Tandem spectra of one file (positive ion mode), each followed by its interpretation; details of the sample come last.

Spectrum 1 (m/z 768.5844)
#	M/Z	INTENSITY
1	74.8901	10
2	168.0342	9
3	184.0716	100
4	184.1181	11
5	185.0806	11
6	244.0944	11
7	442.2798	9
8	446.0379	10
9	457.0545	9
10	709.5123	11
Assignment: Tentative composition C44H83NO7P+. A better scan would help confirm this. It comes off at 422 s.
Annotated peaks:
  185.0806 C9H13O4+
  244.0944 C7H19NO6P+
  709.5123 C41H74O7P+

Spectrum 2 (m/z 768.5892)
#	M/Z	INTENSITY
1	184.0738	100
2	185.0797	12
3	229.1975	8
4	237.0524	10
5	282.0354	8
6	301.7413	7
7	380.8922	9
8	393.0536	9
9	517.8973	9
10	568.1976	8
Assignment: Tentative composition C44H83NO7P+. Likely class: Glycerophospholipids. It comes off at 431 s.
Annotated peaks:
  237.0524 C8H14O6P+

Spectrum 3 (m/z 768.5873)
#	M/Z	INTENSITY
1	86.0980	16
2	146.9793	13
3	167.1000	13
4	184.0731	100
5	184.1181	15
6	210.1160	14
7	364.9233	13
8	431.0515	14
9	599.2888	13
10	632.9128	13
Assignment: Tentative composition C44H83NO7P+. It comes off at 434 s.

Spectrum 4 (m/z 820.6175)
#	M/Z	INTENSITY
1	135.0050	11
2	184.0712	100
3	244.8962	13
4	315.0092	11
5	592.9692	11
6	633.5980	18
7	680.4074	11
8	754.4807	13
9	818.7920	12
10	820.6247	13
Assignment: Tentative composition C46H88NNaO7P+. Likely class: Glycerophospholipids. This ion alone may not settle the call. It comes off at 448 s.
Annotated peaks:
  135.0050 C5H4NaO3+
  820.6247 C46H88NNaO7P+ precursor

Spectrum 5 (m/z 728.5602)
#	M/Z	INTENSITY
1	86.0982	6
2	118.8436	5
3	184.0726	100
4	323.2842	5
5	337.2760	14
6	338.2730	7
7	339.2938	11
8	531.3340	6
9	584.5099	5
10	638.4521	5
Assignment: Tentative composition C41H79NO7P+. Likely class: Glycerophospholipids. It comes off at 460 s.
Annotated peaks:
  339.2938 C24H37N+•

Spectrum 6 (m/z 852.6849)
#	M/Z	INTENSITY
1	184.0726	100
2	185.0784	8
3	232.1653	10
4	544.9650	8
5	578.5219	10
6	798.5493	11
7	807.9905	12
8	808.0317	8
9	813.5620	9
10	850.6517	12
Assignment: Tentatively the lipid PC O-42:4 (C50H94NO7P, [M+H]+). It comes off at 468 s.

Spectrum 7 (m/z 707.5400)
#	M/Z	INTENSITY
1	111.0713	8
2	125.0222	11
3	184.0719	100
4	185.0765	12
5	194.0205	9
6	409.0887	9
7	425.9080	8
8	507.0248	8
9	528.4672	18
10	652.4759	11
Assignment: Tentative composition C38H77NO8P+. The selected precursor is its M+1 isotope peak. It comes off at 477 s.

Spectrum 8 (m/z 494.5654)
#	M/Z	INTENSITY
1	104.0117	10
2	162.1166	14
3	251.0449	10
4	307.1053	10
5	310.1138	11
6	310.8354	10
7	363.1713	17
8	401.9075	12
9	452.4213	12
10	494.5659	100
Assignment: Tentative composition C34H72N+. It comes off at 517 s.

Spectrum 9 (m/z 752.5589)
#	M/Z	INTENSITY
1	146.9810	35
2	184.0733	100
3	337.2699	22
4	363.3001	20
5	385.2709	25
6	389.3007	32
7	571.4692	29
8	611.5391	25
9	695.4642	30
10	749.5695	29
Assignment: Tentative composition C43H79NO7P+. It comes off at 542 s.

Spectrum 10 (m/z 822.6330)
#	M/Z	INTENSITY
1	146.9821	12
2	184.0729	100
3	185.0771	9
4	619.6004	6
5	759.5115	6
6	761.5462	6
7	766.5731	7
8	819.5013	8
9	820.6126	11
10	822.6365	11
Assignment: Likely the lipid PC O-40:5 (C48H88NO7P, [M+H]+). It comes off at 550 s.
Annotated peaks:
  619.6004 C41H79O3+
  766.5731 C44H81NO7P+
  822.6365 C48H89NO7P+ precursor

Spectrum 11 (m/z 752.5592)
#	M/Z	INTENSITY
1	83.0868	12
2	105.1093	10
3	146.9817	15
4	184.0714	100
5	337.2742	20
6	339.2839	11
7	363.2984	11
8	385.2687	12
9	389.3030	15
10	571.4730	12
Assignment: Tentative composition C43H79NO7P+. A better scan would help confirm this. It comes off at 550 s.

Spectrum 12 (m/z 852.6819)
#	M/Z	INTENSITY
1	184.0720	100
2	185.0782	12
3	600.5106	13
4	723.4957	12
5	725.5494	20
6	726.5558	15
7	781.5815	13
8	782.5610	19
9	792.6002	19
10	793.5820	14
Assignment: Likely the lipid PC O-42:4 (C50H94NO7P, [M+H]+). It comes off at 588 s.
Annotated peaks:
  600.5106 C35H71NO4P+
  725.5494 C42H78O7P+
  726.5558 C42H79O7P+•
  792.6002 C47H85O7P+•

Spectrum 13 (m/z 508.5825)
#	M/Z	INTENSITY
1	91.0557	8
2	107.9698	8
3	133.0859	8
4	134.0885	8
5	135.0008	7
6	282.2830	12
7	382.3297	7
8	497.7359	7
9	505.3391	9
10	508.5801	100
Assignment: Tentative composition C35H74N+. A better scan would help confirm this. It comes off at 603 s.

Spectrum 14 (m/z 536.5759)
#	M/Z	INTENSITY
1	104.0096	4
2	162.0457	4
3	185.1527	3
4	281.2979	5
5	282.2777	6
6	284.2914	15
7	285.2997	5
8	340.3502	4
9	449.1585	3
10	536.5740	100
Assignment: Tentative composition C36H74NO+. It comes off at 626 s.

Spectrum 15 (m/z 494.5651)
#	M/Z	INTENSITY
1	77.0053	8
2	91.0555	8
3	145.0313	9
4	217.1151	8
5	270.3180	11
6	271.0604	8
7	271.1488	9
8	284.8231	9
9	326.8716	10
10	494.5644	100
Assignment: Tentative composition C34H72N+. It comes off at 626 s.

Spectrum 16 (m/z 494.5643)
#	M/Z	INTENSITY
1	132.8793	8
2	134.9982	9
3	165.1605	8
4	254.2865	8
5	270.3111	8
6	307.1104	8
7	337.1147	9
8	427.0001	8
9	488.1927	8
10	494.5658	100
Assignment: Tentative composition C34H72N+. A better scan would help confirm this. It comes off at 627 s.

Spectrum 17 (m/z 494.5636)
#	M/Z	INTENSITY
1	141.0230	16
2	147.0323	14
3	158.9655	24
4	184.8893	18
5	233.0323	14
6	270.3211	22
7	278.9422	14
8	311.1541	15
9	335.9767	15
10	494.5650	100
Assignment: Tentative composition C34H72N+. A better scan would help confirm this. Much of the strong signal is not assigned to this ion. It comes off at 640 s.

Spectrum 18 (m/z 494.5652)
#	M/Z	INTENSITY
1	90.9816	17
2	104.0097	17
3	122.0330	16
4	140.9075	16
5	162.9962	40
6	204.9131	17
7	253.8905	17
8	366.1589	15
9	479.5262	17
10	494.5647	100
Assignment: Tentative composition C34H72N+. Much of the strong signal is not assigned to this ion. It comes off at 660 s.

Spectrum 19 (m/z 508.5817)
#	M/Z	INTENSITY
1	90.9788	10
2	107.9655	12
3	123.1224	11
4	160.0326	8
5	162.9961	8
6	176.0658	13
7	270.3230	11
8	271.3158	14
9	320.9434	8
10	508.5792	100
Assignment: Tentative composition C35H74N+. A better scan would help confirm this. It comes off at 665 s.

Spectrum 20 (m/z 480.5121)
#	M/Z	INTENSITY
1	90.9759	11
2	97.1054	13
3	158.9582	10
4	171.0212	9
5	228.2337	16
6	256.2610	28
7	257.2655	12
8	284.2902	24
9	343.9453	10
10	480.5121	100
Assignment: Tentative composition C32H66NO+. It comes off at 695 s.

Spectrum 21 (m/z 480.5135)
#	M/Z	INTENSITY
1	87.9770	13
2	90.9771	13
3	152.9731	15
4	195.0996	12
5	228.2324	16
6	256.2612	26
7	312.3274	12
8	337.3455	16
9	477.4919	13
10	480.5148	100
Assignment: Tentative composition C32H66NO+. Much of the strong signal is not assigned to this ion. It comes off at 734 s.

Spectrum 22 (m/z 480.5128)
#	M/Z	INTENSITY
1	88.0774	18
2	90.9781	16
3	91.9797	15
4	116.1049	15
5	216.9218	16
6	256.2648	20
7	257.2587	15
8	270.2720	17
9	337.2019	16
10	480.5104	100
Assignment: Tentative composition C32H66NO+. Much of the strong signal is not assigned to this ion. It comes off at 740 s.

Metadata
Mass spectrometer: maXis
Sample metadata: method: C18 reversed-phase, positive ESI, maXis qTOF; run type: blank
Title: Cross Sectional CF Sputum Samples
Keywords: cystic fibrosis, sputum
